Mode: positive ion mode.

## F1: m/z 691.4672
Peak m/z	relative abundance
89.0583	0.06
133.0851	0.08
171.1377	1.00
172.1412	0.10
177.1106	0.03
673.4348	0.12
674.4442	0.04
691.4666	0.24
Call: Tentatively CCCCCCCC(=O)OCCOCCOCCOCCOCCOCCOCCOCCOCCOCCOCCOCCO (C32H64O14, [M+NH4]+). Class: Fatty Acyls. The selected precursor is its M+1 isotope peak. Retention time: 302 s.

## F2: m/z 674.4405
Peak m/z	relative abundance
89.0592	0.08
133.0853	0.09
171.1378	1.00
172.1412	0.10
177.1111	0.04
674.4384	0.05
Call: By mass alone: 89.0592 C4H9O2+. Formula candidates: C35H65NO9P+ (score 0.17, explains 86%). Retention time: 302 s.

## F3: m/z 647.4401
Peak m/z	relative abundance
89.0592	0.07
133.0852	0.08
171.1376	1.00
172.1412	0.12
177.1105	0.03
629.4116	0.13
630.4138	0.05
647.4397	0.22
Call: By mass alone: 89.0592 C4H9O2+. Formula candidates: C35H59N4O7+ (score 0.18, explains 72%). Retention time: 302 s.

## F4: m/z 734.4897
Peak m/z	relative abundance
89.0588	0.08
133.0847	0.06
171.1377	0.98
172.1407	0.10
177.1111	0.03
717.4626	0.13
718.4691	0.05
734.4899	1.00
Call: Mass differences fit NH3 to 717.4626. Peaks explained: 717.4626 C34H69O15+, 171.1377 C10H19O2+. [M+NH4]+ of C34H68O15, probably CCCCCCCC(=O)OCCOCCOCCOCCOCCOCCOCCOCCOCCOCCOCCOCCOCCO. Retention time: 304 s.
Chance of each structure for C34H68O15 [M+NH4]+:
  CCCCCCCC(=O)OCCOCCOCCOCCOCCOCCOCCOCCOCCOCCOCCOCCOCCO 0.74
  CCCCC(CC)C(=O)OCCOCCOCCOCCOCCOCCOCCOCCOCCOCCOCCOCCOCCO 0.04
  other 0.22

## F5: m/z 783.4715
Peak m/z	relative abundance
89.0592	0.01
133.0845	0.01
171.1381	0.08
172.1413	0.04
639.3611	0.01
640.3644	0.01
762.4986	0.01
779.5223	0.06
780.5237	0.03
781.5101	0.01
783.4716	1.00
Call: Assigned ions: 171.1381 C10H19O2+, 89.0592 C4H9O2+. Tentatively CCCCCCCC(=O)OCCOCCOCCOCCOCCOCCOCCOCCOCCOCCOCCOCCOCCOCCO (C36H72O16, [M+Na]+). Retention time: 304 s.

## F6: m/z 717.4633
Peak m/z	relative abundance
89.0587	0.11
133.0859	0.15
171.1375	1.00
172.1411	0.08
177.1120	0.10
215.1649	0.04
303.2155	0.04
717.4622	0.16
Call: Fragments: 303.2155 C16H31O5+, 171.1375 C10H19O2+, 89.0587 C4H9O2+. [M+H]+ of C34H68O15, probably CCCCCCCC(=O)OCCOCCOCCOCCOCCOCCOCCOCCOCCOCCOCCOCCOCCO. Class: Fatty Acyls. Retention time: 305 s.
Chance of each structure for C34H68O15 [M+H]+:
  CCCCCCCC(=O)OCCOCCOCCOCCOCCOCCOCCOCCOCCOCCOCCOCCOCCO 0.75
  other 0.25

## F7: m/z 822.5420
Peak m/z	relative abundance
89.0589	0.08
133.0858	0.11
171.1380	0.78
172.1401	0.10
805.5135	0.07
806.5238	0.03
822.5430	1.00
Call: Assigned ions: 171.1380 C10H19O2+, 89.0589 C4H9O2+. [M+NH4]+ of C38H76O17, probably CCCCCCCC(=O)OCCOCCOCCOCCOCCOCCOCCOCCOCCOCCOCCOCCOCCOCCOCCO. Class: Fatty Acyls. Retention time: 305 s.
Chance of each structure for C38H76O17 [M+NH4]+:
  CCCCCCCC(=O)OCCOCCOCCOCCOCCOCCOCCOCCOCCOCCOCCOCCOCCOCCOCCO 0.73
  CCCCC(CC)C(=O)OCCOCCOCCOCCOCCOCCOCCOCCOCCOCCOCCOCCOCCOCCOCCO 0.04
  other 0.23

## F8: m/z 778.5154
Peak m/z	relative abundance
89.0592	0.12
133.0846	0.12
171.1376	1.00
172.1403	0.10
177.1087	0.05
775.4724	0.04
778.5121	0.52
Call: Main product ions: 171.1376 C10H19O2+, 89.0592 C4H9O2+. [M+NH4]+ of C36H72O16, probably CCCCCCCC(=O)OCCOCCOCCOCCOCCOCCOCCOCCOCCOCCOCCOCCOCCOCCO. Class: Fatty Acyls. Retention time: 305 s.
Chance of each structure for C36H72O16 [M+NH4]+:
  CCCCCCCC(=O)OCCOCCOCCOCCOCCOCCOCCOCCOCCOCCOCCOCCOCCOCCO 0.71
  CCCCC(CC)C(=O)OCCOCCOCCOCCOCCOCCOCCOCCOCCOCCOCCOCCOCCOCCO 0.04
  other 0.25

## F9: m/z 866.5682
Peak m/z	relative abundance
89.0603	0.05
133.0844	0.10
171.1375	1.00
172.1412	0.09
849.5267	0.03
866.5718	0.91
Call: Fragment formulas: 171.1375 C10H19O2+, 89.0603 C4H9O2+. Tentatively CCCCCCCC(=O)OCCOCCOCCOCCOCCOCCOCCOCCOCCOCCOCCOCCOCCOCCOCCOCCO (C40H80O18, [M+NH4]+). Class: Fatty Acyls. Retention time: 305 s.
Chance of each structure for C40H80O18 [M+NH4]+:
  CCCCCCCC(=O)OCCOCCOCCOCCOCCOCCOCCOCCOCCOCCOCCOCCOCCOCCOCCOCCO 0.70
  other 0.30

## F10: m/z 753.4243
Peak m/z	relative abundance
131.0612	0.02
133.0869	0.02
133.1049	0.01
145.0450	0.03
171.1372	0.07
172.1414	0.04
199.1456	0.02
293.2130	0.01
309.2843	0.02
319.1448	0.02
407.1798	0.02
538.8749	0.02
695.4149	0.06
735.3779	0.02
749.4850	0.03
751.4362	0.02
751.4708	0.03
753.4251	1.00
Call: Composition C34H66NaO16+; not identified further. This ion alone may not settle the call. Retention time: 306 s.

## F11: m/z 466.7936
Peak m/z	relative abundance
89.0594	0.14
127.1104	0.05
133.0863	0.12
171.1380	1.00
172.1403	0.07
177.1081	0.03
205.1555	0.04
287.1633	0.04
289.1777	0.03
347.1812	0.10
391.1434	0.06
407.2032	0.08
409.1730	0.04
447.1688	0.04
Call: By mass alone: 171.1380 C10H19O2+, 89.0594 C4H9O2+. Retention time: 306 s.

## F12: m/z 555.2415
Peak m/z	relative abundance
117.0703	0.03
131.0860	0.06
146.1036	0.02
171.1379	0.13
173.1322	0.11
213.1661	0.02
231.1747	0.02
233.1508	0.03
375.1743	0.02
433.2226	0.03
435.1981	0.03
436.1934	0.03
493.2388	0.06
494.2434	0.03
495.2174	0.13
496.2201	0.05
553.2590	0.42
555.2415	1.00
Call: Mass differences fit C2H4O2 to 495.2174. Ion formula probably C25H40NaO12+. This ion alone may not settle the call. Retention time: 307 s.

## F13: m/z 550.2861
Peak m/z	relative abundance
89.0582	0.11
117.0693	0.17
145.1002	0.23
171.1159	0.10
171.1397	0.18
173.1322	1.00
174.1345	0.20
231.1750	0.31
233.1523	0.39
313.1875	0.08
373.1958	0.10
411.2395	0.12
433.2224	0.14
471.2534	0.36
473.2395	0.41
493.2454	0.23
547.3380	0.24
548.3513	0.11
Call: Ion formula probably C25H44NO12+. A better scan would help confirm this. Retention time: 307 s.

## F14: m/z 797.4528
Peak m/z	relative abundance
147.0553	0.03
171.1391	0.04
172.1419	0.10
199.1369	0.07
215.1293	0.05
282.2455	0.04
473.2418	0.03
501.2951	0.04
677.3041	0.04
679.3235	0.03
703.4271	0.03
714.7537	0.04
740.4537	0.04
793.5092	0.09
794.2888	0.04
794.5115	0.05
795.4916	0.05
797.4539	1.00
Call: Ion formula probably C36H70NaO17+. This ion alone may not settle the call. Retention time: 307 s.

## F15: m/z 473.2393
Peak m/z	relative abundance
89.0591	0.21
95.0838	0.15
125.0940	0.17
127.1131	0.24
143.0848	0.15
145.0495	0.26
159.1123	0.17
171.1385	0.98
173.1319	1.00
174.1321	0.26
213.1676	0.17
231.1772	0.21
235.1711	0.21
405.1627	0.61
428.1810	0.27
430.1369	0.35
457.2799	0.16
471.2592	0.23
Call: Ion formula probably C23H37O10+. A better scan would help confirm this. Retention time: 308 s.

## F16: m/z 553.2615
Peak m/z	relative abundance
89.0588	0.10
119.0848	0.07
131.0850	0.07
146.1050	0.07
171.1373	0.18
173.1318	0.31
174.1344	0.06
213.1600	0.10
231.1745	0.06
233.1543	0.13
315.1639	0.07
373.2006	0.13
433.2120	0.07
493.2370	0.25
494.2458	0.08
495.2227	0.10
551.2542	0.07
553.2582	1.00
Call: Fragments: 493.2370 C24H38NaO9+, 173.1318 C13H17+, 171.1373 C10H19O2+. Ion formula probably C26H42NaO11+. Retention time: 309 s.

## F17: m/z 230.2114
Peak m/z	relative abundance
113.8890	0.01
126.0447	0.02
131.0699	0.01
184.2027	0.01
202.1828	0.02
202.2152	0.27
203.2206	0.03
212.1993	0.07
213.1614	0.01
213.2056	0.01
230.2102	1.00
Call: Mass differences fit H2O to 212.1993, CO to 202.2152. C13H28NO2+; most likely C13H27NO2 as [M+H]+. No structure assigned. A better scan would help confirm this. Retention time: 310 s.

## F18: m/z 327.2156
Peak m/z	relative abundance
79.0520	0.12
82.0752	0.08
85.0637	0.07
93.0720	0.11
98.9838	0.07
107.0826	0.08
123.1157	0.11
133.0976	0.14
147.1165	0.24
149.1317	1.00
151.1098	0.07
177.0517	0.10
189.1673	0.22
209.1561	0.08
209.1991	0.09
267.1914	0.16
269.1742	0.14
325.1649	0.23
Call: Fragment formulas: 269.1742 C15H25O4+, 149.1317 C11H17+, 147.1165 C11H15+, 123.1157 C9H15+. Ion formula probably C18H31O5+. Retention time: 311 s.
Chance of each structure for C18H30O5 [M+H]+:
  CC(=O)OCC12C(CO)CCCC1C(C)(C)CCC2OC(C)=O 0.05
  CC(=O)OCC1CCC2(O)CC(CCC3OCCO3)CCC12C 0.05
  other 0.90

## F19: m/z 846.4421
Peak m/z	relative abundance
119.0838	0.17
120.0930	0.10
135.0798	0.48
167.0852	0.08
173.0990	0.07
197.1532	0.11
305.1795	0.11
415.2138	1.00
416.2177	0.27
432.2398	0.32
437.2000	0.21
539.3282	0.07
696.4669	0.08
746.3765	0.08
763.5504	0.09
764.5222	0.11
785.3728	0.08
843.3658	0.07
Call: Ion formula probably C48H64NO12+. This ion alone may not settle the call. Retention time: 313 s.

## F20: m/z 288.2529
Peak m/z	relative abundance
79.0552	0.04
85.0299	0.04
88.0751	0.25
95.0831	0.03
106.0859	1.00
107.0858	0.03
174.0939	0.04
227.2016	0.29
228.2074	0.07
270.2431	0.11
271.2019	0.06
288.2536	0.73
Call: Mass differences fit H2O to 270.2431. [M+H]+ of C16H33NO3; a weak lead is CCCCCCCCCCCCCNC(CO)C(=O)O or something close to it. A better scan would help confirm this. Retention time: 314 s.
Chance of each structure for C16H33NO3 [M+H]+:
  CCCCCCCCCCCCCNC(CO)C(=O)O 0.09
  2-(dodecylamino)-4-hydroxybutanoic acid, CCCCCCCCCCCCNC(CCO)C(=O)O 0.06
  other 0.85

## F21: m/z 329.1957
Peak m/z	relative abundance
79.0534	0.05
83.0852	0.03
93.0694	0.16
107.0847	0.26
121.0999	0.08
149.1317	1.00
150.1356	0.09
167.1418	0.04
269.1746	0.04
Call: Mass differences fit C6H12O6 to 149.1317. Main product ions: 149.1317 C11H17+, 121.0999 C9H13+, 107.0847 C8H11+, 93.0694 C7H9+. C17H29O6+; most likely C17H28O6 as [M+H]+. No structure assigned. Class: Carboxylic acids and derivatives. Retention time: 315 s.

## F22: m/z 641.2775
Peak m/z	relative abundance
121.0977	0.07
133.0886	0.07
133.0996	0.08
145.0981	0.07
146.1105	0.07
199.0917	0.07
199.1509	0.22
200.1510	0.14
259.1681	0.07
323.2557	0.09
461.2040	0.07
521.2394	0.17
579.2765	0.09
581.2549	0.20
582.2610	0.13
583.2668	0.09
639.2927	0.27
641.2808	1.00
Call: Mass differences fit C2H4O2 to 581.2549. Retention time: 316 s.

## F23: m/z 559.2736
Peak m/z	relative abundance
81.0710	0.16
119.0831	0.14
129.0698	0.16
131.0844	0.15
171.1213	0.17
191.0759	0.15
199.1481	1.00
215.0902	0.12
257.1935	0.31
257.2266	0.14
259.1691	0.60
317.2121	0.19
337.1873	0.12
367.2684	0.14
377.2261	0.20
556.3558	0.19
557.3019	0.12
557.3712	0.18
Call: Ion formula probably C27H43O12+. A better scan would help confirm this. Retention time: 318 s.

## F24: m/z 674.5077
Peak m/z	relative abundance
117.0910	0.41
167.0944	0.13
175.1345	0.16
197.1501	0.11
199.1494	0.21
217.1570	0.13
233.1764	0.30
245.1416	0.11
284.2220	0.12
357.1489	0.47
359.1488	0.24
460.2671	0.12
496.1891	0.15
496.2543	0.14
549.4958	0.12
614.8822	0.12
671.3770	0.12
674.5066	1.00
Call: Composition C33H72NO12+; not identified further. A better scan would help confirm this. Retention time: 319 s.

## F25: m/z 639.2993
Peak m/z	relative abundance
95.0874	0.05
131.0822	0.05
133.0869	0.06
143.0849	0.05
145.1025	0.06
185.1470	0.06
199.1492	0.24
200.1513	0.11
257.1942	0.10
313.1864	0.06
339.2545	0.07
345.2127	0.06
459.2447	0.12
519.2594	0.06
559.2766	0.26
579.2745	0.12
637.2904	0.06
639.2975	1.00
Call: Mass differences fit C2H4O2 to 579.2745. Ion formula probably C30H48NaO13+. A better scan would help confirm this. Retention time: 319 s.

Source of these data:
Source: Homo sapiens
Instrument: maXis
Study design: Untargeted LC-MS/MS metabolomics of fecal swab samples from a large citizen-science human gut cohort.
Material: feces
Extract: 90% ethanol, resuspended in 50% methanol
Clinical group: healthy
Dataset: AmericanGut3K dataset
